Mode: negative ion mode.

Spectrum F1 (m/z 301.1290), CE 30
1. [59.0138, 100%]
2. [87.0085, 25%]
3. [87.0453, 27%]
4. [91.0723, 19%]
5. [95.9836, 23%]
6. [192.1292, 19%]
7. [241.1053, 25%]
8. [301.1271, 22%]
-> Ion formula probably C14H21O7-. Estimated probability 0.62. The spectrum may be mixed. Retention 4.4 min.
Fragment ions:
  m/z 59.0138 C2H3O2-
  m/z 87.0085 C3H3O3-
  m/z 87.0453 C4H7O2-
  m/z 301.1271 precursor

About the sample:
Organism: Caenorhabditis elegans
Acquired on: Thermo Orbitrap ID-X Tribrid
Genotype: osm-8(dr170) mutant
Medium: NGM plates with OP50, 51 mM NaCl
Method: negative mode lipidomics, C18
Time: day 1 adult
Material: whole worms (day 1 adults)
This injection: sample source: C.Elegans tissue
Study: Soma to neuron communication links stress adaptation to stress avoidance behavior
